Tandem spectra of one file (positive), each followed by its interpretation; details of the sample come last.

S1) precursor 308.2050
57.034 37 C3H5O+
67.055 26 C5H7+
69.070 22 C5H9+
70.065 28
79.054 27 C6H7+
81.070 69 C6H9+
86.096 35
93.070 35 C7H9+
95.049 29 C6H7O+
95.085 23 C7H11+
99.080 100 C6H11O+
105.070 28 C8H9+
107.085 38 C8H11+
109.065 47 C7H9O+
119.085 37 C9H11+
121.101 22 C9H13+
123.080 22 C8H11O+
125.096 28 C8H13O+
127.075 35 C7H11O2+
131.085 26 C10H11+
133.101 23 C10H13+
135.117 22 C10H15+
145.028 24
145.100 23 C11H13+
164.070 24 C9H10NO2+
177.054 76
273.186 51
291.195 99
Annotation: Best ion formula, uncertain: C14H30NO6+. A better scan would help confirm this. Estimated probability 0.56. RT 2.6 min.

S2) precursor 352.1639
70.065 8 C4H8N+
72.081 5 C4H10N+
84.081 6 C5H10N+
86.096 12 C5H12N+
120.081 16 C8H10N+
130.065 39 C9H8N+
131.068 5
132.081 26 C9H10N+
132.102 4 C6H14NO2+
144.081 46 C10H10N+
145.084 6
146.060 10 C9H8NO+
159.092 100 C10H11N2+
160.095 13
170.060 25 C11H8NO+
177.054 4
255.065 8
270.052 4
271.060 72
272.063 21
273.068 4
289.190 4
335.138 39 C20H19N2O3+ (loss of NH3)
336.142 10
Annotation: Likely Trp-Phe, NC(Cc1c[nH]c2ccccc12)C(=O)NC(Cc1ccccc1)C(=O)O or a close isomer (C20H21N3O3, [M+H]+). Estimated probability 0.88. RT 2.7 min.
Candidates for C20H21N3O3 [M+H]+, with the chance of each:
Trp-Phe, NC(Cc1c[nH]c2ccccc12)C(=O)NC(Cc1ccccc1)C(=O)O, p=88%
not listed, p=12%

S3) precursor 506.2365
70.065 19 C4H8N+
72.081 11 C4H10N+
84.081 6 C5H10N+
86.096 25 C5H12N+
110.071 5
120.081 7 C8H10N+
129.102 4
207.065 7 C11H11O4+
251.091 100 C13H15O5+
252.095 17
279.133 3
447.164 4 C23H27O9+ (loss of C3H9N)
506.236 4 C26H36NO9+ (precursor)
Annotation: Best ion formula, uncertain: C26H36NO9+. Estimated probability 0.53. RT 2.4 min.

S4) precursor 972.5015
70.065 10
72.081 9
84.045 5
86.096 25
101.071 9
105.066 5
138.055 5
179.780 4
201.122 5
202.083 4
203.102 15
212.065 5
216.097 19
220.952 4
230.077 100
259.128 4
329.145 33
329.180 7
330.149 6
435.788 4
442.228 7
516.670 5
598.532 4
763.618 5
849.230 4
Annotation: By mass alone: 138.055 C7H8NO2+, 101.071 C4H9N2O+, 86.096 C5H12N+, 72.081 C4H10N+, 70.065 C4H8N+. Possible markers: 86.096 (leucine or isoleucine immonium). RT 2.4 min.

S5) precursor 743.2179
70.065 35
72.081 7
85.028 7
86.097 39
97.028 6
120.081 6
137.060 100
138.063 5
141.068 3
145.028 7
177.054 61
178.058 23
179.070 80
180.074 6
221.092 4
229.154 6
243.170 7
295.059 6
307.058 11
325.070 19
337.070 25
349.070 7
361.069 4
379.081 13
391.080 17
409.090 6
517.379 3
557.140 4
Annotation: By mass alone: 120.081 C8H10N+, 86.097 C5H12N+, 85.028 C4H5O2+, 72.081 C4H10N+, 70.065 C4H8N+. Possible markers: 86.097 (leucine or isoleucine immonium), 70.065 (proline immonium). RT 2.7 min.

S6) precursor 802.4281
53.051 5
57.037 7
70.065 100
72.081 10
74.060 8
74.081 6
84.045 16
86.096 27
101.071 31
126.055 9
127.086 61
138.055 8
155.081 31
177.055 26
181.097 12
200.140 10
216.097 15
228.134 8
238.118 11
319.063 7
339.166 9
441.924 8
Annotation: By mass alone: 101.071 C4H9N2O+, 86.096 C5H12N+, 84.045 C4H6NO+, 74.060 C3H8NO+, 72.081 C4H10N+, 70.065 C4H8N+. Possible markers: 86.096 (leucine or isoleucine immonium), 84.045 (glutamate or glutamine fragment), 70.065 (proline immonium). RT 2.1 min.

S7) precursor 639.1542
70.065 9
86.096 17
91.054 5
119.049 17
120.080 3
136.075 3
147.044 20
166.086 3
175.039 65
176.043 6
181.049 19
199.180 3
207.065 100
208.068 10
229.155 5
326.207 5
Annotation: By mass alone: 86.096 C5H12N+, 70.065 C4H8N+. Possible markers: 86.096 (leucine or isoleucine immonium). RT 2.6 min.

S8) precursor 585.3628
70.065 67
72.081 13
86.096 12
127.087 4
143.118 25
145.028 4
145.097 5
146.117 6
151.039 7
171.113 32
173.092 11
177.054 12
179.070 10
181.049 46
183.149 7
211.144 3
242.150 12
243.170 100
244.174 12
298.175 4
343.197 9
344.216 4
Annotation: Candidate ion formulas, none certain: C32H49N4O6+ (96% of fragment height). By mass alone: 173.092 C7H13N2O3+, 145.097 C6H13N2O2+, 86.096 C5H12N+, 72.081 C4H10N+, 70.065 C4H8N+. Possible markers: 70.065 (proline immonium). RT 2.6 min.

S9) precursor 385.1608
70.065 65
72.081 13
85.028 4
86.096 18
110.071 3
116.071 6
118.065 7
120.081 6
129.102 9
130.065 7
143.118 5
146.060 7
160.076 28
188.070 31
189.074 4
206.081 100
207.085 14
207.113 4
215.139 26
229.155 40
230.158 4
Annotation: Candidate ion formulas, none certain: C18H29N2O3S2+ (100% of fragment height); C17H25N2O8+ (90% of fragment height). By mass alone: 130.065 C9H8N+, 120.081 C8H10N+, 118.065 C8H8N+, 116.071 C5H10NO2+, 86.096 C5H12N+, 72.081 C4H10N+, 70.065 C4H8N+. Possible markers: 86.096 (leucine or isoleucine immonium), 70.065 (proline immonium). RT 2.1 min.

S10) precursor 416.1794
70.065 37 C4H8N+
72.081 24 C4H10N+
86.096 100 C5H12N+
87.055 5 C3H7N2O+
87.100 4
100.076 4 C5H10NO+
120.081 5 C8H10N+
136.076 9 C8H10NO+
145.097 4
155.081 3
159.113 6 C7H15N2O2+
166.087 3
173.092 5 C7H13N2O3+
178.086 4 C10H12NO2+
185.165 10
187.108 4
203.139 9 C9H19N2O3+
213.160 8 C11H21N2O2+
223.108 28 C11H15N2O3+
224.112 3
229.154 8 C11H21N2O3+
231.171 3
243.170 21
244.173 4
245.186 9
255.065 5 C15H11O4+
268.165 6 C13H22N3O3+
Annotation: [M+H]+ of C21H25N3O6; a weak lead is Tyr-Ser-Phe, NC(Cc1ccc(O)cc1)C(=O)NC(CO)C(=O)NC(Cc1ccccc1)C(=O)O or something close to it. Estimated probability 0.52. RT 2.2 min.
Candidates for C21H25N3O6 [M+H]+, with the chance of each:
Tyr-Ser-Phe, NC(Cc1ccc(O)cc1)C(=O)NC(CO)C(=O)NC(Cc1ccccc1)C(=O)O, p=23%
Ser-Tyr-Phe, NC(CO)C(=O)NC(Cc1ccc(O)cc1)C(=O)NC(Cc1ccccc1)C(=O)O, p=5%
not listed, p=72%

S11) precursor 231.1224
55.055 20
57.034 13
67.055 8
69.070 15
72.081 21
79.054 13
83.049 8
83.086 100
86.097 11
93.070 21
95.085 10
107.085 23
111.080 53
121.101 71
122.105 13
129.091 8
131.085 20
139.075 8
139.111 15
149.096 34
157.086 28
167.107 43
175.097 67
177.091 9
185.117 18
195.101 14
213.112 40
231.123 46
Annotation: Losses from the precursor: H2O to 213.112, CH2O2 to 185.117, CH2O2 + H2O to 167.107, C6H10O5 to 69.070. By mass alone: 157.086 C8H13O3+, 121.101 C9H13+, 107.085 C8H11+, 95.085 C7H11+, 93.070 C7H9+, 86.097 C5H12N+, 83.086 C6H11+, 79.054 C6H7+, 72.081 C4H10N+, 69.070 C5H9+, 67.055 C5H7+, 57.034 C3H5O+, 55.055 C4H7+. RT 2.2 min.

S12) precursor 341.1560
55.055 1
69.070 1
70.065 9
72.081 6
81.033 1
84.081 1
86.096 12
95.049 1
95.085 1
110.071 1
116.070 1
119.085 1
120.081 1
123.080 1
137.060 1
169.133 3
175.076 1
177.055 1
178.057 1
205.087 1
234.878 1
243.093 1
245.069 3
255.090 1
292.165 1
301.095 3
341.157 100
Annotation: By mass alone: 120.081 C8H10N+, 119.085 C9H11+, 116.070 C5H10NO2+, 95.085 C7H11+, 86.096 C5H12N+, 84.081 C5H10N+, 72.081 C4H10N+, 70.065 C4H8N+, 69.070 C5H9+, 55.055 C4H7+. Possible markers: 86.096 (leucine or isoleucine immonium), 70.065 (proline immonium). RT 2.6 min.

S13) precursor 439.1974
60.045 5 C2H6NO+
70.065 11 C4H8N+
72.081 6 C4H10N+
84.081 4
86.096 14 C5H12N+
120.081 83 C8H10N+
121.084 6
130.065 5 C9H8N+
146.060 9 C9H8NO+
159.092 22 C10H11N2+
162.091 17 C10H12NO+
167.070 14 C9H11O3+
188.070 100 C11H10NO2+
189.074 12
205.097 58 C11H13N2O2+
206.100 5
207.113 36 C11H15N2O2+
208.117 5
235.107 16 C12H15N2O3+
236.112 4
246.124 5 C13H16N3O2+
292.129 26 C14H18N3O4+
Annotation: [M+H]+ of C23H26N4O5; a weak lead is NC(CO)C(=O)NC(Cc1ccccc1)C(=O)NC(Cc1c[nH]c2ccccc12)C(=O)O or something close to it. Estimated probability 0.69. RT 2.7 min.
Candidates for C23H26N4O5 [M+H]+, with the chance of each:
NC(CO)C(=O)NC(Cc1ccccc1)C(=O)NC(Cc1c[nH]c2ccccc12)C(=O)O, p=69%
not listed, p=31%

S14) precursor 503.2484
56.050 8 C3H6N+
60.045 4 C2H6NO+
70.065 52 C4H8N+
72.081 50 C4H10N+
74.060 9 C3H8NO+
84.044 11 C4H6NO+
84.081 11 C5H10N+
86.096 100 C5H12N+
87.055 8 C3H7N2O+
88.039 7 C3H6NO2+
102.055 10 C4H8NO2+
104.053 11
110.071 9 C5H8N3+
120.081 20 C8H10N+
129.102 4 C6H13N2O+
132.102 10 C6H14NO2+
136.076 30 C8H10NO+
140.069 8
143.118 10 C7H15N2O+
145.028 24 C9H5O2+
173.129 8 C8H17N2O2+
177.055 97 C10H9O3+
178.058 7
197.128 7 C10H17N2O2+
201.123 10 C9H17N2O3+
215.140 14 C10H19N2O3+
243.134 16 C11H19N2O4+
503.250 51 C25H35N4O7+ (precursor)
Annotation: Best ion formula, uncertain: C25H35N4O7+. This ion alone may not settle the call. Estimated probability 0.51. RT 2.2 min.

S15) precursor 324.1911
70.065 12 C4H8N+
72.081 10 C4H10N+
81.070 4
83.086 3
84.081 12 C5H10N+
86.097 26 C5H12N+
120.081 14 C8H10N+
124.076 13 C7H10NO+
136.075 13 C8H10NO+
151.039 14 C8H7O3+
164.071 100 C9H10NO2+
165.073 7
182.081 73 C9H12NO3+
183.085 8
211.105 24 C8H16N2NaO3+
324.189 74 C14H27N3NaO4+ (precursor)
Annotation: Best ion formula, uncertain: C14H27N3NaO4+. A better scan would help confirm this. Estimated probability 0.70. RT 2.3 min.

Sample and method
Organism: Mus musculus
Acquired on: Q Exactive
This injection: method: C18 UHPLC, Q Exactive, positive mode; strain: C57BL/6N; material: feces
Project: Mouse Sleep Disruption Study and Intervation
Keywords: Sleep Disruption
